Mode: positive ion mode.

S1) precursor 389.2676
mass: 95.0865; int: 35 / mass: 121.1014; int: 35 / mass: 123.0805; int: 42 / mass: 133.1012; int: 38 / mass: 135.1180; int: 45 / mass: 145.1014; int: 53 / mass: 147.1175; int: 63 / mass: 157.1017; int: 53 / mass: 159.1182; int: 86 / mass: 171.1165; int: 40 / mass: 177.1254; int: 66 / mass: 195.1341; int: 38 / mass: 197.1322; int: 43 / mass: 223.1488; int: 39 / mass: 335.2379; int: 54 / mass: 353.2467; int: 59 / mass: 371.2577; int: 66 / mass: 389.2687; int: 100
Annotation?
Ion formula C24H37O4+; adduct and structure open. Class: Steroids and steroid derivatives. (p = 0.99). tR 5.2 min.
Peak assignments: 95.0865: C7H11+; 121.1014: C9H13+; 123.0805: C8H11O+; 133.1012: C10H13+; 145.1014: C11H13+; 147.1175: C11H15+; 157.1017: C12H13+; 171.1165: C13H15+; 197.1322: C15H17+; 335.2379: C24H31O+ (loss of 3 H2O); 353.2467: C24H33O2+ (loss of 2 H2O); 371.2577: C24H35O3+ (loss of H2O); 389.2687: C24H37O4+ precursor

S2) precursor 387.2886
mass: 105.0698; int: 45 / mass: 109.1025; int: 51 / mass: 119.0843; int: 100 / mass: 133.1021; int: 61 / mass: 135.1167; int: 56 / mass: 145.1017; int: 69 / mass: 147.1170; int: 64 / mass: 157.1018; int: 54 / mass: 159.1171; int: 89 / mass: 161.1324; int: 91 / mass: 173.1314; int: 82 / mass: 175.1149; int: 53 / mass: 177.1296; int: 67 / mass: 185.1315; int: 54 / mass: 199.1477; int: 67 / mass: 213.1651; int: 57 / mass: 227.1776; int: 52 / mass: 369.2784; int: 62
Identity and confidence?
Ion formula C25H39O3+; adduct and structure open. Class: Steroids and steroid derivatives. (p = 1.00). tR 5.6 min.
Peak assignments: 105.0698: C8H9+; 133.1021: C10H13+; 135.1167: C10H15+; 145.1017: C11H13+; 147.1170: C11H15+; 157.1018: C12H13+; 159.1171: C12H15+; 161.1324: C12H17+; 185.1315: C14H17+; 199.1477: C15H19+; 213.1651: C16H21+; 369.2784: C25H37O2+ (loss of H2O)
Chance of each structure for C25H42O5 [M+H-2H2O]+: COC(=O)CCC(C)C1CC(O)C2C3C(O)CC4CC(O)CCC4(C)C3CCC12C 0.22; COC(=O)CCC(C)C1CCC2(O)C3C(O)CC4CC(O)CCC4(C)C3CCC12C 0.11; not listed 0.67

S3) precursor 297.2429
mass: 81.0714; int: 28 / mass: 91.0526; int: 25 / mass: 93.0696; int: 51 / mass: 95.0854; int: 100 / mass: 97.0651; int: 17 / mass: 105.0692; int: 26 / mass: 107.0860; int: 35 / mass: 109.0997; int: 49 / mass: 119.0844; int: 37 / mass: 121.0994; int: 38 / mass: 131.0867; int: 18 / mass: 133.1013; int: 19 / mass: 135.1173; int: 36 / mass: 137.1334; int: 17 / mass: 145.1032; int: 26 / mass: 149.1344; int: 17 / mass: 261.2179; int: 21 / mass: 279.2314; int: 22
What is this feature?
Ion formula C18H33O3+; adduct and structure open. A better scan would help confirm this. (p = 0.98). tR 5.6 min.
Peak assignments: 93.0696: C7H9+; 95.0854: C7H11+; 97.0651: C6H9O+; 105.0692: C8H9+; 107.0860: C8H11+; 133.1013: C10H13+; 135.1173: C10H15+; 137.1334: C10H17+; 279.2314: C18H31O2+ (loss of H2O)

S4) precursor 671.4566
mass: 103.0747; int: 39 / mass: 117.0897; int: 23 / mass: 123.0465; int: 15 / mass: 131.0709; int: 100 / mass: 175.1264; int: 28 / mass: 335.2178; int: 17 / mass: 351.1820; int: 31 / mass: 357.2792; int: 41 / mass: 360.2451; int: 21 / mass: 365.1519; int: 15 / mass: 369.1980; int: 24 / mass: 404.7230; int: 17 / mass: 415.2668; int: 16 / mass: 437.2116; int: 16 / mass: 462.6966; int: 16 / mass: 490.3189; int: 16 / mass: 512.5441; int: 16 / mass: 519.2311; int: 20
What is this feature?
Ion formula probably C33H67O13+. A better scan would help confirm this. Much of the strong signal is not assigned to this ion. tR 6.0 min.

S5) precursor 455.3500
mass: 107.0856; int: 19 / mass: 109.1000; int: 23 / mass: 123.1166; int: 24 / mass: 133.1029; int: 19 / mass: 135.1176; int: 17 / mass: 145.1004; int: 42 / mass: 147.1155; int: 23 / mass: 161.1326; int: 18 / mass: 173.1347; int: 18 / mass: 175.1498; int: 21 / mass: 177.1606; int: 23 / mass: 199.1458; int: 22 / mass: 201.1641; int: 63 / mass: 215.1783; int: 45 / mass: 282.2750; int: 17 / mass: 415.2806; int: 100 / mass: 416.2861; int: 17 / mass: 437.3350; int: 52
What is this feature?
Ion formula probably C30H47O3+. Much of the strong signal is not assigned to this ion. tR 6.3 min.

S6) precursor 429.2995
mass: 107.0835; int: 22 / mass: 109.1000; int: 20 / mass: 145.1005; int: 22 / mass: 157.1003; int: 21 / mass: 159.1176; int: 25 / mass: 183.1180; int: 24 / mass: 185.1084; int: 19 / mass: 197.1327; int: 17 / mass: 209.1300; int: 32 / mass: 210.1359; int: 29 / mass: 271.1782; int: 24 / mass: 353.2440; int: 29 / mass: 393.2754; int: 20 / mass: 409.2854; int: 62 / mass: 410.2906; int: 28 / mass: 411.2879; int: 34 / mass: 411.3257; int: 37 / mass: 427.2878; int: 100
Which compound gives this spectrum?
Ion formula probably C27H41O4+. Much of the strong signal is not assigned to this ion. tR 6.4 min.

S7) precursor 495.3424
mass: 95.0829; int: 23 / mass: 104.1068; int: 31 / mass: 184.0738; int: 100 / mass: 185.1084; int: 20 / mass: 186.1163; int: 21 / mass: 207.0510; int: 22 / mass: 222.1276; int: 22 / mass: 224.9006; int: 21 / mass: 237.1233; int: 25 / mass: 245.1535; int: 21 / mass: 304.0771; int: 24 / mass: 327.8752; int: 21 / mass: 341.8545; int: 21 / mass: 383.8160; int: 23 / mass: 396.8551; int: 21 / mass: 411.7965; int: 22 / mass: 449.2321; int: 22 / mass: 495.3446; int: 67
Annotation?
Fragments with one fitting formula: 104.1068 C5H14NO+. Commonly read as 104.1068 (choline), though other structures fit. tR 6.5 min.

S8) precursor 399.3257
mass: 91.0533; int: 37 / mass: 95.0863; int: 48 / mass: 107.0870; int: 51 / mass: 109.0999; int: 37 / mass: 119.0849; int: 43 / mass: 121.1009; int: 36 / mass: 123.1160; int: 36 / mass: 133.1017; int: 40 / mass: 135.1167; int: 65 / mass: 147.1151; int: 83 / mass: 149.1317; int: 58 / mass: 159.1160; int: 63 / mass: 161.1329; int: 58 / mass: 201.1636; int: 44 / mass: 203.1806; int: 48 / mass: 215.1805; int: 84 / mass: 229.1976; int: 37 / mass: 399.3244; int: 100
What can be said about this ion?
C27H43O2+; most likely C27H46O4 as [M+H-2H2O]+. No structure assigned. Class: Steroids and steroid derivatives. (p = 0.72). tR 6.9 min.
Peak assignments: 91.0533: C7H7+; 95.0863: C7H11+; 119.0849: C9H11+; 121.1009: C9H13+; 123.1160: C9H15+; 133.1017: C10H13+; 135.1167: C10H15+; 149.1317: C11H17+; 159.1160: C12H15+; 161.1329: C12H17+; 201.1636: C15H21+; 203.1806: C15H23+; 215.1805: C16H23+; 399.3244: C27H43O2+ precursor
Chance of each structure: 3beta,7beta-Dihydroxy-5beta-cholestan-26-oic acid, CC(CCCC(C)C1CCC2C3C(O)CC4CC(O)CCC4(C)C3CCC12C)C(=O)O as [M+H-2H2O]+ 0.21; 3-hydroxy-5-cholestenoic acid, CC(CCCC(C)C1CCC2C3CC=C4CC(O)CCC4(C)C3CCC12C)C(=O)O as [M+H-H2O]+ 0.20; not listed 0.59

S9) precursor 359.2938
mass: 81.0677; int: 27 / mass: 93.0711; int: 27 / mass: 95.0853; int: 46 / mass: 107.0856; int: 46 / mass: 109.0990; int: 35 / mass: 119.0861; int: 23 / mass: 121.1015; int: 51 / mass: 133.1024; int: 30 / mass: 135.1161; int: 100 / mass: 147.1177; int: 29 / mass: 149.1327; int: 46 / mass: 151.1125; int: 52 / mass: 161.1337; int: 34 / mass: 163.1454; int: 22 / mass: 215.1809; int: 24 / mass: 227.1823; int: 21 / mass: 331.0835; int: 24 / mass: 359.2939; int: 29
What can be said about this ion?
Ion formula C24H39O2+; adduct and structure open. tR 7.0 min.

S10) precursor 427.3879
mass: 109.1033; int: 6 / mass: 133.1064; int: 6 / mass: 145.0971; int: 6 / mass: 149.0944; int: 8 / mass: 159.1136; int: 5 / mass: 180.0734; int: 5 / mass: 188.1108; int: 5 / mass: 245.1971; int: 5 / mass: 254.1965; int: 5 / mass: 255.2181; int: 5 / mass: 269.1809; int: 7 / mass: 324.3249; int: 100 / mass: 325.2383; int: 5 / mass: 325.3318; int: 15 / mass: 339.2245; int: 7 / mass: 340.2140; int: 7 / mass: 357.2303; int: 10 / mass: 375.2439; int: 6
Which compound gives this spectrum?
C25H51N2O3+; most likely C25H50N2O3 as [M+H]+. No structure assigned. A better scan would help confirm this. (p = 0.85). tR 7.1 min.
Peak assignments: 145.0971: C6H13N2O2+; 159.1136: C7H15N2O2+; 324.3249: C21H42NO+
Chance of each structure for C25H50N2O3 [M+H]+: carboxymethyl-dimethyl-[3-(octadecanoylamino)propyl]azanium, CCCCCCCCCCCCCCCCCC(=O)NCCC[N+](C)(C)CC(=O)[O-] 0.32; CC(C)CCCCCCCCCCCCCCC(=O)NCCC[N+](C)(C)CC(=O)[O-] 0.05; not listed 0.63

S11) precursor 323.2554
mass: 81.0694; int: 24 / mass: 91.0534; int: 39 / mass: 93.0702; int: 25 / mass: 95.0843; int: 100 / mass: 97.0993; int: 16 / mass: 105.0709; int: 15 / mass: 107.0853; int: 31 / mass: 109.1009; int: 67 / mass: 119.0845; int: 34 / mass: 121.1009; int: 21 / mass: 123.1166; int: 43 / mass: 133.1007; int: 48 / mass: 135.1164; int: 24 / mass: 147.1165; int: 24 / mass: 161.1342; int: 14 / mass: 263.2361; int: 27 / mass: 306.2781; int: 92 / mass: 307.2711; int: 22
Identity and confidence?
Neutral losses: C2H4O2 to 263.2361. Fragments with one fitting formula: 123.1166 C9H15+, 121.1009 C9H13+, 109.1009 C8H13+, 107.0853 C8H11+, 105.0709 C8H9+, 93.0702 C7H9+, 81.0694 C6H9+. tR 7.2 min.

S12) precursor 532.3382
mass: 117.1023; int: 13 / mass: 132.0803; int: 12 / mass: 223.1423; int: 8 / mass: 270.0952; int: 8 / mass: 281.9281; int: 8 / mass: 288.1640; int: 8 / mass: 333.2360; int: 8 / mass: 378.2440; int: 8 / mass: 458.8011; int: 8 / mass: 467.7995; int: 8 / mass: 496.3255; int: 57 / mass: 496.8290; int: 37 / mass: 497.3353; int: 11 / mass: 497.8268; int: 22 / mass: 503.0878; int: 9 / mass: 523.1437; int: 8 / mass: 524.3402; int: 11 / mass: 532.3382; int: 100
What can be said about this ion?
Fragments with one fitting formula: 132.0803 C9H10N+, 117.1023 C5H13N2O+. tR 7.5 min.

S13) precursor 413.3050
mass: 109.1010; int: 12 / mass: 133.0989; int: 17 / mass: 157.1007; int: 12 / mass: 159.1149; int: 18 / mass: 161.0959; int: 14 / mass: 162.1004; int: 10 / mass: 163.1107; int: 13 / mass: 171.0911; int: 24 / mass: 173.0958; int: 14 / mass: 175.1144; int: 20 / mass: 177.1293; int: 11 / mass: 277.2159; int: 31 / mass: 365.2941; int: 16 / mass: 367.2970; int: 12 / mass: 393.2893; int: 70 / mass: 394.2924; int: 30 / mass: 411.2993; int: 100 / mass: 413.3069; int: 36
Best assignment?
Ion formula probably C27H41O3+. Much of the strong signal is not assigned to this ion. tR 7.5 min.

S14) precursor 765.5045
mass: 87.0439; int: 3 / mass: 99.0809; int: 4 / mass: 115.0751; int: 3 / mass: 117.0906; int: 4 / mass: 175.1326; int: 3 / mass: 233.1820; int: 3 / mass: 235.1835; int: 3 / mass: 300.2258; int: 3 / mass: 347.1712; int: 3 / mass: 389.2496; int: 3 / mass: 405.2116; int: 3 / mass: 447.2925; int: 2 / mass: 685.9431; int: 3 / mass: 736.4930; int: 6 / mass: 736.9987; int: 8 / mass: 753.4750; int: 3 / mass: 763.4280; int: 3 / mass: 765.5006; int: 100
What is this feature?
Fragments with one fitting formula: 99.0809 C6H11O+, 87.0439 C4H7O2+. tR 8.5 min.

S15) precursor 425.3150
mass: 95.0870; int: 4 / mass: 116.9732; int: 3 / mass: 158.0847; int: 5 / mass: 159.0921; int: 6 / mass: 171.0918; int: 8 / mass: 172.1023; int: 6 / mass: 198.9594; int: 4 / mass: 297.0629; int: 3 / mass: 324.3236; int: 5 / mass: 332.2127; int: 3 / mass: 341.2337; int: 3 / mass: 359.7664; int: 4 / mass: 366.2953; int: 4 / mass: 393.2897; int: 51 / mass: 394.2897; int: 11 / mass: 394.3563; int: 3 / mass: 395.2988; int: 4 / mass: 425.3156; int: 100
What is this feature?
Tentative formulas, best first: C27H41N2O2+ (43% of fragment height). Neutral losses: CH4O to 393.2897. Fragments with one fitting formula: 171.0918 C11H11N2+. tR 8.6 min.

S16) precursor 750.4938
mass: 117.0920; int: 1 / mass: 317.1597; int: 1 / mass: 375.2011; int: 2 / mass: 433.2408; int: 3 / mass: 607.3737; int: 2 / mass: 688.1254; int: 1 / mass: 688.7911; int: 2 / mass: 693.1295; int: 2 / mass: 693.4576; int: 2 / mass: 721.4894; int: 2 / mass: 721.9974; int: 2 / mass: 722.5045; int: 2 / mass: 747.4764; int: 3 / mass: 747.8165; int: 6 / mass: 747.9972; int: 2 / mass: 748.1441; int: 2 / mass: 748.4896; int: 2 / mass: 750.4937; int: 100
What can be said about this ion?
Fragments with one fitting formula: 117.0920 C6H13O2+. tR 8.7 min.

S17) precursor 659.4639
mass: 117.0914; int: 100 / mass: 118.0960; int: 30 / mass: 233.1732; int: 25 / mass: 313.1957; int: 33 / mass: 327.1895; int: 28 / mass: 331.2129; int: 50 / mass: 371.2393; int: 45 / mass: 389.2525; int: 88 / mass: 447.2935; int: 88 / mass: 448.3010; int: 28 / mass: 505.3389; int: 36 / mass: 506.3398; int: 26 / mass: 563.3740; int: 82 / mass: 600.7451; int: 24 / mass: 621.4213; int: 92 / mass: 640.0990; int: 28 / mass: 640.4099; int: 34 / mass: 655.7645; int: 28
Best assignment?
Fragments with one fitting formula: 117.0914 C6H13O2+. tR 8.7 min.

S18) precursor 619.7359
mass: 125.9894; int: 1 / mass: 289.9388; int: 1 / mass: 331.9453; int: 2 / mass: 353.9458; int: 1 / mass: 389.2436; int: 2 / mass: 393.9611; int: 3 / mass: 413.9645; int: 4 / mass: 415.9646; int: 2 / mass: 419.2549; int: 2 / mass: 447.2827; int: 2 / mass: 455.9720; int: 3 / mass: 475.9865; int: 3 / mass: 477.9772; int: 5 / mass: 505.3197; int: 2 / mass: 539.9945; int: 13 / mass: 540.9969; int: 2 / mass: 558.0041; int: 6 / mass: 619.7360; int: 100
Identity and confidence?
Likely inorganic or metal-containing ion. A better scan would help confirm this. (p = 0.78). tR 9.8 min.

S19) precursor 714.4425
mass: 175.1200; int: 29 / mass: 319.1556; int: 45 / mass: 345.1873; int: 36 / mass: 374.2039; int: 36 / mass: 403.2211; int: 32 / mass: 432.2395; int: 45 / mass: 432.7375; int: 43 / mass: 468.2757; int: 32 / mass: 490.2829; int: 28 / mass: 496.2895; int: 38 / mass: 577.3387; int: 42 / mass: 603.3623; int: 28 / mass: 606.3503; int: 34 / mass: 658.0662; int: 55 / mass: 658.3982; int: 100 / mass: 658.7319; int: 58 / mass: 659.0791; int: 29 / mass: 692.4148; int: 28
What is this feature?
No confident match or formula. tR 10.3 min.

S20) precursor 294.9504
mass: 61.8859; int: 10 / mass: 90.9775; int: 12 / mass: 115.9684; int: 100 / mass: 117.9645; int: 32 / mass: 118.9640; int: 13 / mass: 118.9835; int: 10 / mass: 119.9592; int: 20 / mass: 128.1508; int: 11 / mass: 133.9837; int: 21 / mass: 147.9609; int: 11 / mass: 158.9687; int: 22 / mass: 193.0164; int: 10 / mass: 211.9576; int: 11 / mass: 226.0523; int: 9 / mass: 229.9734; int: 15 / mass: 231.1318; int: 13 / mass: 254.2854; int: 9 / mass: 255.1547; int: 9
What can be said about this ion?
Likely inorganic or metal-containing ion. (p = 0.65). tR 11.4 min.

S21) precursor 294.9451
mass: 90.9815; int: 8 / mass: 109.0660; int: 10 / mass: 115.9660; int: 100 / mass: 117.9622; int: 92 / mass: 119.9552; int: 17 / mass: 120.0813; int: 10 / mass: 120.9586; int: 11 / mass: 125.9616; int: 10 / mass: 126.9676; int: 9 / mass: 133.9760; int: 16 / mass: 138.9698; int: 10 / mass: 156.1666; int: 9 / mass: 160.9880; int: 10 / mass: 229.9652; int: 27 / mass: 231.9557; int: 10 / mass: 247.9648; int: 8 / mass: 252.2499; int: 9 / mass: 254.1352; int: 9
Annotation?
Likely inorganic or metal-containing ion. (p = 0.65). tR 12.5 min.

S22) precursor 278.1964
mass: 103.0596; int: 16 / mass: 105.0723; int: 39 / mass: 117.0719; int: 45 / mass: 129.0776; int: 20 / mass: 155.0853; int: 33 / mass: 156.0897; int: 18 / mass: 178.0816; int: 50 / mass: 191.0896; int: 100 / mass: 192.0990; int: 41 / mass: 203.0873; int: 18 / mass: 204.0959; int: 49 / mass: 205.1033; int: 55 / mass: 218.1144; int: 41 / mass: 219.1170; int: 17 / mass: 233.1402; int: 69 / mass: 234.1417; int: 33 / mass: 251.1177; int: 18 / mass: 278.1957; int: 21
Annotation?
No annotation. tR 13.4 min.

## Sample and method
Sample origin: Mus musculus
Acquired on: maXis
Method: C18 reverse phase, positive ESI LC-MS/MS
Treatment: GOS in drinking water
Time: day of treatment: d3
Material: feces
Treatment stage: Treatment
